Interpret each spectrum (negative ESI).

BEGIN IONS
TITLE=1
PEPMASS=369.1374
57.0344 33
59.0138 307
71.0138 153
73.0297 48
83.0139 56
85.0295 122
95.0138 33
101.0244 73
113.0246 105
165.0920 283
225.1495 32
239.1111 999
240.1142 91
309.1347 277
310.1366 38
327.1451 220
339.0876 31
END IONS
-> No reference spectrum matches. Tentative formulas, best first: C18H25O6S- (78% of fragment height). Low-mass fragments fit 113.0246 C5H5O3-, 101.0244 C4H5O3-, 85.0295 C4H5O2-, 83.0139 C4H3O2-, 71.0138 C3H3O2-, 59.0138 C2H3O2-. Energy setting: 27.5.

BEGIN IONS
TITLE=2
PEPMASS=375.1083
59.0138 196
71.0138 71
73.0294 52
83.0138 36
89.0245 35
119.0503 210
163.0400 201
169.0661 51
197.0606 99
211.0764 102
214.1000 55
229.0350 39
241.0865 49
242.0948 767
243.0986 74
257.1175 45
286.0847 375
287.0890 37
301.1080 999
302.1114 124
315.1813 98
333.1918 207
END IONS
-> Tentative composition C19H19O8-. (p = 0.82). Energy setting: 27.5.
Peak assignments: m/z 59.0138 C2H3O2-; m/z 71.0138 C3H3O2-; m/z 73.0294 C3H5O2-; m/z 119.0503 C8H7O-; m/z 163.0400 C9H7O3-; m/z 169.0661 C12H9O-; m/z 197.0606 C13H9O2-; m/z 211.0764 C14H11O2-; m/z 242.0948 C15H14O3-•; m/z 286.0847 C16H14O5-•; m/z 301.1080 C17H17O5-

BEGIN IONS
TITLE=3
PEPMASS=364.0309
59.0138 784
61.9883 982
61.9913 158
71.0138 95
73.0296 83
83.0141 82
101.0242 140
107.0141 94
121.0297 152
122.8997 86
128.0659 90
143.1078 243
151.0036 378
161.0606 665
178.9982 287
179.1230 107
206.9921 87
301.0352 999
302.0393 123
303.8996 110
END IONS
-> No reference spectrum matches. No confident formula. Low-mass fragments fit 101.0242 C4H5O3-, 83.0141 C4H3O2-, 73.0296 C3H5O2-, 71.0138 C3H3O2-, 59.0138 C2H3O2-. Energy setting: 27.5.

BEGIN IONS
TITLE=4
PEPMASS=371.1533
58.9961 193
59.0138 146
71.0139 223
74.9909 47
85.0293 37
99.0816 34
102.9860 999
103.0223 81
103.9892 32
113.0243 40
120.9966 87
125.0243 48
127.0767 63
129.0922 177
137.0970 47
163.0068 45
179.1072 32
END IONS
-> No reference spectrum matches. Tentative formulas, best first: C18H27O6S- (87% of fragment height). Low-mass fragments fit 129.0922 C7H13O2-, 127.0767 C7H11O2-, 71.0139 C3H3O2-, 59.0138 C2H3O2-. Energy setting: 27.5.

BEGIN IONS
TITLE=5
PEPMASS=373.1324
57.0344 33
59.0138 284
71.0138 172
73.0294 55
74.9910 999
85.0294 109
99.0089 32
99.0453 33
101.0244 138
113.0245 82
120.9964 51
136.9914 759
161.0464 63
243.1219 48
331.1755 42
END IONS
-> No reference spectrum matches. Tentative formulas, best first: C17H25O7S- (94% of fragment height). If right, neutral C17H26O7S, [M-H]-. If C17H25O7S-: main product ions: 243.1219 C16H19S-, 161.0464 C6H9O5-, 136.9914 C3H5O4S-, 120.9964 C3H5O3S-, 113.0245 C5H5O3-, 101.0244 C4H5O3-, 85.0294 C4H5O2-, 74.9910 C2H3OS-, 73.0294 C3H5O2-, 71.0138 C3H3O2-, 59.0138 C2H3O2-. Energy setting: 27.5.

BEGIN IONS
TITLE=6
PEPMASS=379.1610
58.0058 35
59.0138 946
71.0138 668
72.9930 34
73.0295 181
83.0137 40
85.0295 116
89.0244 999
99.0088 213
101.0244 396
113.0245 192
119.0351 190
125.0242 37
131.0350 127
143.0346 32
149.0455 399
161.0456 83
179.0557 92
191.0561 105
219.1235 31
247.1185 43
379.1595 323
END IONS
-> Tentatively 3-Methyl-3-butenyl apiosyl-(1->6)-glucoside, C=C(C)CCOC1OC(COC2OCC(O)(CO)C2O)C(O)C(O)C1O or a related isomer (C16H28O10, [M-H]-). Likely class: Fatty Acyls. (p = 0.51). Energy setting: 27.5.
Peak assignments: m/z 59.0138 C2H3O2-; m/z 71.0138 C3H3O2-; m/z 73.0295 C3H5O2-; m/z 83.0137 C4H3O2-; m/z 85.0295 C4H5O2-; m/z 89.0244 C3H5O3-; m/z 99.0088 C4H3O3-; m/z 101.0244 C4H5O3-; m/z 113.0245 C5H5O3-; m/z 119.0351 C4H7O4-; m/z 131.0350 C5H7O4-; m/z 149.0455 C5H9O5-; m/z 161.0456 C6H9O5-; m/z 179.0557 C6H11O6-; m/z 191.0561 C7H11O6-; m/z 247.1185 C11H19O6-; m/z 379.1595 C16H27O10- (precursor)
Candidates for C16H28O10 [M-H]-, with the chance of each: 0.10 3-Methyl-3-butenyl apiosyl-(1->6)-glucoside, C=C(C)CCOC1OC(COC2OCC(O)(CO)C2O)C(O)C(O)C1O; 0.90 other

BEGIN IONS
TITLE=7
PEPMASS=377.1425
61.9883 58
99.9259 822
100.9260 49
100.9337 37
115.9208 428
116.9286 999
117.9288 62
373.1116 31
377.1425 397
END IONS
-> Likely iron adduct ion: FeC16H32NO3Cl-. (p = 0.59). Energy setting: 27.5.

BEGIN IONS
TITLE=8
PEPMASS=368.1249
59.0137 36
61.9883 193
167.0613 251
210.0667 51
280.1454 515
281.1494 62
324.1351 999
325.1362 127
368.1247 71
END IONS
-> Tentative composition C19H18N3O5-. Energy setting: 27.5.

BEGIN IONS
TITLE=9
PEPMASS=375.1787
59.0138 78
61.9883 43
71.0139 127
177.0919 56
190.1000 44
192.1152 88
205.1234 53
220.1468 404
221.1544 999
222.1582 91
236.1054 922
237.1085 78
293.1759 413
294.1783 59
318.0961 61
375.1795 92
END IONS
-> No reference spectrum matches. No confident formula. Low-mass fragments fit 71.0139 C3H3O2-, 59.0138 C2H3O2-. Energy setting: 27.5.

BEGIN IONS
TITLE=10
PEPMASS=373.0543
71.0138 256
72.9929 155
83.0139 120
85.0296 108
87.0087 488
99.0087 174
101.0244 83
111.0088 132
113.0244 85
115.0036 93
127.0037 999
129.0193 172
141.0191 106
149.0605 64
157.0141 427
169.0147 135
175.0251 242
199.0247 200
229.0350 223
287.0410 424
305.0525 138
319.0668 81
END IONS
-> Tentatively ascorbyl glucoside, O=C1OC(C(O)CO)C(O)=C1OC1OC(CO)C(O)C(O)C1O or a related isomer (C12H18O11, [M+Cl]-). Likely class: Fatty Acyls. (p = 0.58). Energy setting: 27.5.
Peak assignments: m/z 71.0138 C3H3O2-; m/z 72.9929 C2HO3-; m/z 83.0139 C4H3O2-; m/z 85.0296 C4H5O2-; m/z 87.0087 C3H3O3-; m/z 99.0087 C4H3O3-; m/z 101.0244 C4H5O3-; m/z 111.0088 C5H3O3-; m/z 113.0244 C5H5O3-; m/z 115.0036 C4H3O4-; m/z 127.0037 C5H3O4-; m/z 129.0193 C5H5O4-; m/z 141.0191 C6H5O4-; m/z 149.0605 C9H9O2-; m/z 157.0141 C6H5O5-; m/z 169.0147 C7H5O5-; m/z 175.0251 C6H7O6-; m/z 199.0247 C8H7O6-; m/z 287.0410 C11H11O9-; m/z 305.0525 C11H13O10-; m/z 319.0668 C12H15O10-
Candidates for C12H18O11 [M+Cl]-, with the chance of each: 0.58 ascorbyl glucoside, O=C1OC(C(O)CO)C(O)=C1OC1OC(CO)C(O)C(O)C1O; 0.42 other

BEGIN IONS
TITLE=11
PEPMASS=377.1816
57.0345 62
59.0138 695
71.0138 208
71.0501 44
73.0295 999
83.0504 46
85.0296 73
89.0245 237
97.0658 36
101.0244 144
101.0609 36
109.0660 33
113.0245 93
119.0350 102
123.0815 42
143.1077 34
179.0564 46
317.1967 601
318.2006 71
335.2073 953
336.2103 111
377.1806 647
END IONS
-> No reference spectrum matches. No confident formula. Low-mass fragments fit 113.0245 C5H5O3-, 101.0244 C4H5O3-, 89.0245 C3H5O3-, 85.0296 C4H5O2-, 73.0295 C3H5O2-, 71.0138 C3H3O2-, 59.0138 C2H3O2-, 57.0345 C3H5O-. Energy setting: 27.5.

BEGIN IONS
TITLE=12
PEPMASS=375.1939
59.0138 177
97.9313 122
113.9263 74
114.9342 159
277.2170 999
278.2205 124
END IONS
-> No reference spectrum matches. No confident formula. Losses from the precursor: H3PO4 to 277.2170. Low-mass fragments fit 59.0138 C2H3O2-. Energy setting: 27.5.

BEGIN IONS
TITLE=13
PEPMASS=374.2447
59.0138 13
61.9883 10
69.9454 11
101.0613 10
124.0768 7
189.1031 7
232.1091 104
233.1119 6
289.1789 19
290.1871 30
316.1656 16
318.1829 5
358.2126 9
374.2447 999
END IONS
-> Ion C21H32N3O3-, likely [M-H]- of C21H33N3O3; structure open. Likely class: Benzene and substituted derivatives. (p = 0.79). Energy setting: 27.5.
Peak assignments: m/z 59.0138 C2H3O2-; m/z 101.0613 C5H9O2-; m/z 124.0768 C7H10NO-; m/z 189.1031 C11H13N2O-; m/z 232.1091 C12H14N3O2-; m/z 318.1829 C17H24N3O3-; m/z 374.2447 C21H32N3O3- (precursor)
Candidates for C21H33N3O3 [M-H]-, with the chance of each: 0.47 CC(C)(C)C(=O)Nc1cc(NC(=O)C(C)(C)C)cc(NC(=O)C(C)(C)C)c1; 0.04 CC(C)(C)C(=O)Nc1ccc(NC(=O)C(C)(C)C)c(NC(=O)C(C)(C)C)c1; 0.04 N-[3,5-bis(2-methylbutanoylamino)phenyl]-2-methylbutanamide, CCC(C)C(=O)Nc1cc(NC(=O)C(C)CC)cc(NC(=O)C(C)CC)c1; 0.45 other

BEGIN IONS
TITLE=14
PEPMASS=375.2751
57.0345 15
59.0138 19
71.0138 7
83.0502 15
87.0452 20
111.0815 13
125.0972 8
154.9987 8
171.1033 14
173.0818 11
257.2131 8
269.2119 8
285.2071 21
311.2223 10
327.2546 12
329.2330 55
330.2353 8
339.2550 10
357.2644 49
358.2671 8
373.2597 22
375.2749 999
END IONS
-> Ion C20H39O6-, likely [M-H]- of C20H40O6; structure open. (p = 0.99). Energy setting: 27.5.
Peak assignments: m/z 57.0345 C3H5O-; m/z 59.0138 C2H3O2-; m/z 71.0138 C3H3O2-; m/z 83.0502 C5H7O-; m/z 87.0452 C4H7O2-; m/z 111.0815 C7H11O-; m/z 125.0972 C8H13O-; m/z 171.1033 C9H15O3-; m/z 173.0818 C8H13O4-; m/z 257.2131 C15H29O3-; m/z 285.2071 C16H29O4-; m/z 327.2546 C19H35O4-; m/z 339.2550 C20H35O4-; m/z 357.2644 C20H37O5-; m/z 375.2749 C20H39O6- (precursor)

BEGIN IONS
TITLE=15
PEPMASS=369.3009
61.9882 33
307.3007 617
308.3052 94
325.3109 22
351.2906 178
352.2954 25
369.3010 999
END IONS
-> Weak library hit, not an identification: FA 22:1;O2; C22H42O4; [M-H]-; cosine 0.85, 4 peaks. Tentative formulas, best first: C22H41O4- (49% of fragment height). If right, neutral C22H42O4, [M-H]-. If C22H41O4-: fragments: 351.2906 C22H39O3-, 307.3007 C21H39O-. Losses from the precursor: H2O to 351.2906. Energy setting: 27.5.

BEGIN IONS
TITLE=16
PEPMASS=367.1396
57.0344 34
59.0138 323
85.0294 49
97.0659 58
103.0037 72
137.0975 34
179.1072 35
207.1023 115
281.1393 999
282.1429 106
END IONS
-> Tentative composition C18H23O8-. (p = 0.79). Energy setting: 27.5.
Peak assignments: m/z 59.0138 C2H3O2-; m/z 85.0294 C4H5O2-; m/z 97.0659 C6H9O-; m/z 103.0037 C3H3O4-; m/z 207.1023 C12H15O3-; m/z 281.1393 C15H21O5-

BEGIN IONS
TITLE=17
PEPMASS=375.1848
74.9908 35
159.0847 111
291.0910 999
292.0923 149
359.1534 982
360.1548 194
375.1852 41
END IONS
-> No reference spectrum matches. Tentative formulas, best first: C20H28N2O3P- (55% of fragment height); C21H28ClN2O2- (58% of fragment height). Energy setting: 27.5.

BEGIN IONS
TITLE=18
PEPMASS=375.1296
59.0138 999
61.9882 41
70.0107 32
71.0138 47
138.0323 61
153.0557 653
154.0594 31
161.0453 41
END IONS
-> [M+CH3COO]- of C14H20O8; probably vanilloloside, COc1cc(CO)ccc1OC1OC(CO)C(O)C(O)C1O or a near isomer. (p = 0.87). Energy setting: 27.5.
Peak assignments: m/z 59.0138 C2H3O2-; m/z 71.0138 C3H3O2-; m/z 153.0557 C8H9O3-; m/z 161.0453 C6H9O5-
Candidates for C14H20O8 [M+CH3COO]-, with the chance of each: 0.87 vanilloloside, COc1cc(CO)ccc1OC1OC(CO)C(O)C(O)C1O; 0.13 other

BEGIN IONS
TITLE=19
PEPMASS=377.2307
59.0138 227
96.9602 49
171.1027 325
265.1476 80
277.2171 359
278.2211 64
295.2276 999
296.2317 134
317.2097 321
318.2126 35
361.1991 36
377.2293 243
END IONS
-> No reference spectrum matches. No confident formula. Losses from the precursor: C2H4O2 to 317.2097. Low-mass fragments fit 59.0138 C2H3O2-. Energy setting: 27.5.

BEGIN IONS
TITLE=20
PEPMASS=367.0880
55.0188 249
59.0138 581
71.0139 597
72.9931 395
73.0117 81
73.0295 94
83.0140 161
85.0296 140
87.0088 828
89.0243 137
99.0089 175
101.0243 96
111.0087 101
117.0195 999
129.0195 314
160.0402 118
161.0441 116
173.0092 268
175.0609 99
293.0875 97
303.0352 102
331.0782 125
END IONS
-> Ion C13H19O12-, likely [M-H]- of C13H20O12; structure open. (p = 0.72). Energy setting: 27.5.
Peak assignments: m/z 55.0188 C3H3O-; m/z 59.0138 C2H3O2-; m/z 71.0139 C3H3O2-; m/z 72.9931 C2HO3-; m/z 73.0295 C3H5O2-; m/z 83.0140 C4H3O2-; m/z 85.0296 C4H5O2-; m/z 87.0088 C3H3O3-; m/z 89.0243 C3H5O3-; m/z 99.0089 C4H3O3-; m/z 101.0243 C4H5O3-; m/z 111.0087 C5H3O3-; m/z 117.0195 C4H5O4-; m/z 129.0195 C5H5O4-; m/z 173.0092 C6H5O6-; m/z 175.0609 C7H11O5-

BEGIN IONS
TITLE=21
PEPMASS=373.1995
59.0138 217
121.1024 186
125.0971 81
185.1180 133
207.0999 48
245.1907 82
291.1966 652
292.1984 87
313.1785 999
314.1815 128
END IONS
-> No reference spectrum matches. No confident formula. Losses from the precursor: C2H4O2 to 313.1785. Low-mass fragments fit 121.1024 C9H13-, 59.0138 C2H3O2-. Energy setting: 27.5.

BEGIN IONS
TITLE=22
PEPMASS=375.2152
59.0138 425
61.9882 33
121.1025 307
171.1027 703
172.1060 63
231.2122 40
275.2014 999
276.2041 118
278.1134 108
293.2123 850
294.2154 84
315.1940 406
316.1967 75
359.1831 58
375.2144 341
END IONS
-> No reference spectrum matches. No confident formula. Losses from the precursor: C2H4O2 to 315.1940. Low-mass fragments fit 121.1025 C9H13-, 59.0138 C2H3O2-. Energy setting: 27.5.

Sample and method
Study organism: Euonymus alatus
Instrument: Q Exactive
Project: Reference metabolome of Euonymus alatus, several tissues, redundant spectra removed
